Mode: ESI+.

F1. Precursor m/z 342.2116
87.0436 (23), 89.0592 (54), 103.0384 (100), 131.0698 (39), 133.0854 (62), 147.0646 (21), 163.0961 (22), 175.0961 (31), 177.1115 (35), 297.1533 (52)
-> Tentatively CCOC(=O)COCCOCCOCCOCCOCCO or a related isomer (C14H28O8, [M+NH4]+). Retention time: 2.7 min.
Structure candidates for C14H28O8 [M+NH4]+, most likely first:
0.42 CCOC(=O)COCCOCCOCCOCCOCCO
0.58 none of these
Fragment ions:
87.0436 C4H7O2+
89.0592 C4H9O2+
103.0384 C4H7O3+
131.0698 C6H11O3+
133.0854 C6H13O3+
147.0646 C6H11O4+ (loss of C8H21NO4)
163.0961 C7H15O4+ (loss of C7H17NO4)
175.0961 C8H15O4+ (loss of C6H17NO4)
177.1115 C8H17O4+ (loss of C6H15NO4)
297.1533 C12H25O8+ (loss of C2H7N)

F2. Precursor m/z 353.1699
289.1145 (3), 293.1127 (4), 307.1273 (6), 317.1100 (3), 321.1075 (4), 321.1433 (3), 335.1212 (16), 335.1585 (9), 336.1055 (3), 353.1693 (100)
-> Ion formula probably C17H25N2O6+. Another ion of the same compound would help confirm this. Retention time: 2.7 min.

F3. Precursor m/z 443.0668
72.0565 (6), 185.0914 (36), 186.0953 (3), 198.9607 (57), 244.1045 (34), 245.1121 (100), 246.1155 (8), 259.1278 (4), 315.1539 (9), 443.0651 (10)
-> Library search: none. Tentative formulas, best first: C18H20ClN2O7S+ (score 0.49, explains 89%). Retention time: 2.8 min.

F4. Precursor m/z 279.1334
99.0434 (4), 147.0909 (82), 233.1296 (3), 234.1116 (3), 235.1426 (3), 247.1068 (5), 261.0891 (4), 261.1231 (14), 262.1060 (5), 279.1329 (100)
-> [M+H]+ of C14H18N2O4, probably alpha-ribazole, Cc1cc2ncn(C3OC(CO)C(O)C3O)c2cc1C. Class: Nucleoside and nucleotide analogues. Retention time: 2.8 min.
Structure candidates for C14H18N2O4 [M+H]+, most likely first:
0.80 alpha-ribazole, Cc1cc2ncn(C3OC(CO)C(O)C3O)c2cc1C
0.20 none of these
Fragment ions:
99.0434 C5H7O2+ (loss of C9H12N2O2)
147.0909 C9H11N2+ (loss of C5H8O4)
235.1426 C13H19N2O2+ (loss of CO2)
247.1068 C13H15N2O3+ (loss of CH4O)
262.1060 C14H16NO4+ (loss of NH3)
279.1329 precursor

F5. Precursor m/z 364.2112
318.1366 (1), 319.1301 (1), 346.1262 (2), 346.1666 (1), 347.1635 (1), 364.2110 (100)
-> Ion formula C20H30NO5+; adduct and structure open. This scan alone may not settle the call. Retention time: 2.8 min.

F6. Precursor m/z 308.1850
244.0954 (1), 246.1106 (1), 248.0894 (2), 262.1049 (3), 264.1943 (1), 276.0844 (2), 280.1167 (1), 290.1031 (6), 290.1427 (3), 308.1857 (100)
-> Reads as metal adduct ion. This scan alone may not settle the call. Retention time: 2.8 min.

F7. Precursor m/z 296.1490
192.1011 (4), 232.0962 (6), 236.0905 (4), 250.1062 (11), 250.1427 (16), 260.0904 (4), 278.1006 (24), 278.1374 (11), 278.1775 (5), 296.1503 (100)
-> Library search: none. Formula: undetermined. Mass differences fit H2O to 278.1374, CH2O2 to 250.1427, C2H6O to 250.1062. Retention time: 2.9 min.

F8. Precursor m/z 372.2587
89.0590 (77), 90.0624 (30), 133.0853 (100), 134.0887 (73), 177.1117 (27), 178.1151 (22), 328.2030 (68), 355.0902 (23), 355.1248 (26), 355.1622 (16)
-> [M+NH4]+ of C16H34O8; best candidate, uncertain: CCOCCOCCOCCOCCOCCOCCOCCO. Much of the strong signal is not assigned to this ion. Retention time: 3.0 min.

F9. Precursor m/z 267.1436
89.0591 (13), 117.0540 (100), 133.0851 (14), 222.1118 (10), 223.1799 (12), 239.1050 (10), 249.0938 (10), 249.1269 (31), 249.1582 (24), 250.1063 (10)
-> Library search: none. Formula: undetermined. Small ions: 133.0851 C6H13O3+, 117.0540 C5H9O3+, 89.0591 C4H9O2+. Retention time: 3.0 min.

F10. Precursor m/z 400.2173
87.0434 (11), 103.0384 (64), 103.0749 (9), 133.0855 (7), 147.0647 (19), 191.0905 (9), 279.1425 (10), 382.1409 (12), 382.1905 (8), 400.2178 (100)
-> C16H34NO10+; most likely C16H30O10 as [M+NH4]+. No structure assigned. Class: Carboxylic acids and derivatives. Retention time: 3.1 min.
Fragment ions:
87.0434 C4H7O2+
103.0384 C4H7O3+
103.0749 C5H11O2+
133.0855 C6H13O3+
147.0647 C6H11O4+
191.0905 C8H15O5+
279.1425 C12H23O7+ (loss of C4H11NO3)
400.2178 precursor

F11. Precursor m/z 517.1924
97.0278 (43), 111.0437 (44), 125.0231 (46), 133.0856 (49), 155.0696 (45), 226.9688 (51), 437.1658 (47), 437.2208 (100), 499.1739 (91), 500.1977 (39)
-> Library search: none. Formula: undetermined. Small ions: 155.0696 C8H11O3+, 133.0856 C6H13O3+, 125.0231 C6H5O3+, 111.0437 C6H7O2+, 97.0278 C5H5O2+. Possible markers: 133.0856 (polyethylene glycol unit). Retention time: 3.2 min.

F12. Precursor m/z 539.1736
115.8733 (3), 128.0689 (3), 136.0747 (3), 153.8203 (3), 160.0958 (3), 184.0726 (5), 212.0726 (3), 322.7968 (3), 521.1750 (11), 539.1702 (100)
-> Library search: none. Formula: undetermined. Small ions: 160.0958 C7H14NO3+, 136.0747 C8H10NO+. Possible markers: 136.0747 (tyrosine immonium). Retention time: 3.2 min.

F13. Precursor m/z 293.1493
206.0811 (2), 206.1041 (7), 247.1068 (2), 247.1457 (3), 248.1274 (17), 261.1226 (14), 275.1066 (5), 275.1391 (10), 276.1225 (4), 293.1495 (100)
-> C15H21N2O4+; most likely C15H20N2O4 as [M+H]+. No structure assigned. Retention time: 3.2 min.
Structure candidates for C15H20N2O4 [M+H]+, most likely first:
0.12 Bripiodionen, CC(C)C1OC(=C2C(=O)C(CC(N)=O)N=C2O)C=CC1C
0.09 Epiderstatin, CC1CC(C)C(O)=NC1=CC(=O)CC1CC(=O)N=C(O)C1
0.79 none of these
Fragment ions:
206.1041 C11H14N2O2+•
247.1068 C13H15N2O3+ (loss of C2H6O)
248.1274 C14H18NO3+ (loss of CH3NO)
261.1226 C14H17N2O3+ (loss of CH4O)
276.1225 C15H18NO4+ (loss of NH3)
293.1495 precursor

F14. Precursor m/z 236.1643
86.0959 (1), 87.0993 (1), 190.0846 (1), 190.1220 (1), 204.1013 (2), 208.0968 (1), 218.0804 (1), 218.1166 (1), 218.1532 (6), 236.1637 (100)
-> C14H22NO2+; most likely C14H21NO2 as [M+H]+. No structure assigned. Retention time: 3.3 min.
Fragment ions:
86.0959 C5H12N+ (loss of C9H10O2)
190.1220 C12H16NO+ (loss of C2H6O)
218.1532 C14H20NO+ (loss of H2O)
236.1637 precursor

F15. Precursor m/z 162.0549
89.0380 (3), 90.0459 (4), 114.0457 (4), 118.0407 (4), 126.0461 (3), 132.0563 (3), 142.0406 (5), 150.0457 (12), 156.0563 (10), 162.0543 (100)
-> Ion formula C9H8NO2+; adduct and structure open. Retention time: 3.3 min.

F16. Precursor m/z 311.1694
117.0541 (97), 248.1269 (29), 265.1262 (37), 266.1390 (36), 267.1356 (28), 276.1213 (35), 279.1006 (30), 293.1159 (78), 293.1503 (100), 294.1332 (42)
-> Ion formula C13H27O8+; adduct and structure open. This scan alone may not settle the call. Retention time: 3.4 min.

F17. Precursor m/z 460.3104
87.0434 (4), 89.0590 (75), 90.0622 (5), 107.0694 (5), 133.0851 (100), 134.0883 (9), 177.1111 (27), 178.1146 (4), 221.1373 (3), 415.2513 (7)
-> [M+NH4]+ of C20H42O10; best candidate, uncertain: PEG-10EO, CCOCCOCCOCCOCCOCCOCCOCCOCCOCCO. Class: Organooxygen compounds. Retention time: 3.5 min.
Structure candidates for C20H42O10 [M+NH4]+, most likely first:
0.55 PEG-10EO, CCOCCOCCOCCOCCOCCOCCOCCOCCOCCO
0.45 none of these
Fragment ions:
89.0590 C4H9O2+
107.0694 C4H11O3+
133.0851 C6H13O3+
177.1111 C8H17O4+
415.2513 C18H39O10+ (loss of C2H7N)

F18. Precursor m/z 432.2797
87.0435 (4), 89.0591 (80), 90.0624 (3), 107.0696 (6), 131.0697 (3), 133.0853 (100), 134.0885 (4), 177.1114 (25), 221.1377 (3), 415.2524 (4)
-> [M+NH4]+ of C18H38O10, probably Nonaethylene glycol, OCCOCCOCCOCCOCCOCCOCCOCCOCCO. Class: Organooxygen compounds. Retention time: 3.5 min.
Structure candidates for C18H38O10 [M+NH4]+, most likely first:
0.88 Nonaethylene glycol, OCCOCCOCCOCCOCCOCCOCCOCCOCCO
0.12 none of these
Fragment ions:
87.0435 C4H7O2+
89.0591 C4H9O2+
107.0696 C4H11O3+
133.0853 C6H13O3+
177.1114 C8H17O4+

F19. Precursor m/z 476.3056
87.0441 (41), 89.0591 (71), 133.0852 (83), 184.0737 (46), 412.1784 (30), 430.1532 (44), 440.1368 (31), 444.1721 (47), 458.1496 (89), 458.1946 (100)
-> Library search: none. Formula: undetermined. Small ions: 133.0852 C6H13O3+, 89.0591 C4H9O2+, 87.0441 C4H7O2+. Possible markers: 133.0852 (polyethylene glycol unit), 89.0591 (polyethylene glycol unit). Retention time: 3.5 min.

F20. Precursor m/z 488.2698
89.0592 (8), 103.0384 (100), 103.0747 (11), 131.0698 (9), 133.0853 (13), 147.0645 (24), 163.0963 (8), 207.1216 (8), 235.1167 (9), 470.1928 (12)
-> C20H42NO12+; most likely C20H38O12 as [M+NH4]+. No structure assigned. Class: Carboxylic acids and derivatives. Retention time: 3.6 min.
Structure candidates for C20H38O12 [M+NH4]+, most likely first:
0.15 CCOC(=O)COCCOCCOCCOCCOCCOCCOCCOCC(=O)O (in silico)
0.13 COC(=O)CCOCCOCCOCCOCCOCCOCCOCCOCC(=O)O
0.04 COC(=O)COCCOCCOCCOCCOCCOCCOCCOCC(=O)OC
0.03 CC(=O)OCCOCCOCCOCCOCCOCCOCCOCCOCC(=O)O
0.65 none of these
Fragment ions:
89.0592 C4H9O2+
103.0384 C4H7O3+
103.0747 C5H11O2+
131.0698 C6H11O3+
133.0853 C6H13O3+
147.0645 C6H11O4+
163.0963 C7H15O4+
207.1216 C9H19O5+
235.1167 C10H19O6+

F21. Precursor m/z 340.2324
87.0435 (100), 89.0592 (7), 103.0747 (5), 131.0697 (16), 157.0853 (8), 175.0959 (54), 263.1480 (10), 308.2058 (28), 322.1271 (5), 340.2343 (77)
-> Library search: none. Tentative formulas, best first: C15H34NO7+ (score 0.67, explains 69%). Assuming C15H34NO7+: fragment formulas: 308.2058 C14H30NO6+, 263.1480 C12H23O6+, 175.0959 C8H15O4+, 157.0853 C8H13O3+, 131.0697 C6H11O3+, 103.0747 C5H11O2+, 89.0592 C4H9O2+, 87.0435 C4H7O2+. Mass differences fit CH4O to 308.2058. Retention time: 3.6 min.

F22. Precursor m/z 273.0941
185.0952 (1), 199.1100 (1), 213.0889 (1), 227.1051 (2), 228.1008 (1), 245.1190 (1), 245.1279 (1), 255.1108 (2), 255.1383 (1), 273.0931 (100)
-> Probably not a sample metabolite as such: calcium adduct ion, CaC10H21N2O2S+. Retention time: 3.6 min.

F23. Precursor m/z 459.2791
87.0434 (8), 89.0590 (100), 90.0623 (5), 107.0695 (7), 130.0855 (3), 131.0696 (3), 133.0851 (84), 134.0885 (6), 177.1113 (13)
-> [M+H]+ of C20H42O11, probably decaethylene glycol, OCCOCCOCCOCCOCCOCCOCCOCCOCCOCCO. Class: Organooxygen compounds. Retention time: 3.7 min.
Structure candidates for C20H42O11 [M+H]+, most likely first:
0.71 decaethylene glycol, OCCOCCOCCOCCOCCOCCOCCOCCOCCOCCO
0.29 none of these
Fragment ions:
87.0434 C4H7O2+
89.0590 C4H9O2+
107.0695 C4H11O3+
133.0851 C6H13O3+
177.1113 C8H17O4+

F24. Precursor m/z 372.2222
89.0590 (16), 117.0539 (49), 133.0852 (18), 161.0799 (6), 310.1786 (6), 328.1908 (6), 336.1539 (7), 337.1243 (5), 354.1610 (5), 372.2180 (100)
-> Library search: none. Tentative formulas, best first: C15H34NO9+ (score 0.32, explains 38%). Small ions: 161.0799 C7H13O4+, 133.0852 C6H13O3+, 117.0539 C5H9O3+, 89.0590 C4H9O2+. Possible markers: 133.0852 (polyethylene glycol unit), 89.0590 (polyethylene glycol unit). Retention time: 3.7 min.

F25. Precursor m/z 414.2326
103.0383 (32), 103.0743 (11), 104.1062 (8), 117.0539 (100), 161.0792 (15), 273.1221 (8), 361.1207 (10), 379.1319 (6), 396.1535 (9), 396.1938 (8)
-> C17H36NO10+; most likely C17H32O10 as [M+NH4]+. No structure assigned. This scan alone may not settle the call. Retention time: 3.7 min.
Fragment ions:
103.0383 C4H7O3+
103.0743 C5H11O2+
117.0539 C5H9O3+
161.0792 C7H13O4+

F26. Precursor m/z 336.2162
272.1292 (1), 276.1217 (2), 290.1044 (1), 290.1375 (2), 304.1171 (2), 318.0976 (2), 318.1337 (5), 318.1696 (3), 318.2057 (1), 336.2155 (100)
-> Probably not a sample metabolite as such: calcium adduct ion, CaC13H34N3O4+. Retention time: 3.8 min.

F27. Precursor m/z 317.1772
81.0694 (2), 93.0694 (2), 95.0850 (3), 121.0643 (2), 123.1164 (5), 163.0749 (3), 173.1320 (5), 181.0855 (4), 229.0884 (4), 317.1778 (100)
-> Ion formula probably C16H29O4S+. Another ion of the same compound would help confirm this. Retention time: 3.8 min.
Fragment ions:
81.0694 C6H9+
93.0694 C7H9+
95.0850 C7H11+
121.0643 C8H9O+ (loss of C8H20O3S)
123.1164 C9H15+ (loss of C7H14O4S)
163.0749 C10H11O2+ (loss of C6H18O2S)
173.1320 C13H17+ (loss of C3H12O4S)
181.0855 C10H13O3+ (loss of C6H16OS)
229.0884 C11H17O3S+ (loss of C5H12O)
317.1778 precursor

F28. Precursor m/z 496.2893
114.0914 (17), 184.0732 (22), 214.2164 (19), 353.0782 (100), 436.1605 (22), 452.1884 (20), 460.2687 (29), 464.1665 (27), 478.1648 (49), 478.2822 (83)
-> Ion formula probably C26H42NO8+. Retention time: 3.8 min.

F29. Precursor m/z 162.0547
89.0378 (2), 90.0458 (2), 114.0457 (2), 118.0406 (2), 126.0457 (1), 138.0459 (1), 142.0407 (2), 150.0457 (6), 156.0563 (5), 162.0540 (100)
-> Ion formula C9H8NO2+; adduct and structure open. Retention time: 3.9 min.

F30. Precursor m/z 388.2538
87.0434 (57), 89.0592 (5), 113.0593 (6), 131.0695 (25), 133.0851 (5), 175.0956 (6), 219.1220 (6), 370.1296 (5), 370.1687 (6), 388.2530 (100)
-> Tentatively Octaethylene glycol, OCCOCCOCCOCCOCCOCCOCCOCCO or a related isomer (C16H34O9, [M+NH4]+). Class: Organooxygen compounds. Retention time: 3.9 min.
Structure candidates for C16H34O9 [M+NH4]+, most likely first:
0.32 Octaethylene glycol, OCCOCCOCCOCCOCCOCCOCCOCCO
0.68 none of these
Fragment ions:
87.0434 C4H7O2+
89.0592 C4H9O2+
113.0593 C6H9O2+
131.0695 C6H11O3+
133.0851 C6H13O3+
175.0956 C8H15O4+
388.2530 precursor

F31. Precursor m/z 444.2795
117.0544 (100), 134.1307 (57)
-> C19H42NO10+; most likely C19H38O10 as [M+NH4]+. No structure assigned. Class: Carboxylic acids and derivatives. This scan alone may not settle the call. Retention time: 3.9 min.
Structure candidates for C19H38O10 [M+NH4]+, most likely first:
0.29 CCOC(=O)CCOCCOCCOCCOCCOCCOCCOCCO
0.18 CCOCCOCCOCCOCCOCCOCCOCCOCC(=O)OC
0.53 none of these
Fragment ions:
117.0544 C5H9O3+

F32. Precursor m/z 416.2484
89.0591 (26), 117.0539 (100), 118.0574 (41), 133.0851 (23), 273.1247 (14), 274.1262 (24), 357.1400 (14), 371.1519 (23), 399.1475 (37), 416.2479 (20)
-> Ion formula probably C17H38NO10+. This scan alone may not settle the call. Retention time: 3.9 min.

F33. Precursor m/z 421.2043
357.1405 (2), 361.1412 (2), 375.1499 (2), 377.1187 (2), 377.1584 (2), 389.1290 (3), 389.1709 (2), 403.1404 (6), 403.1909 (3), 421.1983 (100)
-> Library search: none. Formula: undetermined. Retention time: 3.9 min.

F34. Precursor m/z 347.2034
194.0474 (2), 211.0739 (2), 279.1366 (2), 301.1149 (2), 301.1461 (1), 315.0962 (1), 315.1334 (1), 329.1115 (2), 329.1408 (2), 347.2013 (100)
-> Ion formula C15H32NaO7+; adduct and structure open. Another ion of the same compound would help confirm this. Retention time: 3.9 min.

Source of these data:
Source given for the study: environmental samples
Mass spectrometer: LTQ Orbitrap Elite
Study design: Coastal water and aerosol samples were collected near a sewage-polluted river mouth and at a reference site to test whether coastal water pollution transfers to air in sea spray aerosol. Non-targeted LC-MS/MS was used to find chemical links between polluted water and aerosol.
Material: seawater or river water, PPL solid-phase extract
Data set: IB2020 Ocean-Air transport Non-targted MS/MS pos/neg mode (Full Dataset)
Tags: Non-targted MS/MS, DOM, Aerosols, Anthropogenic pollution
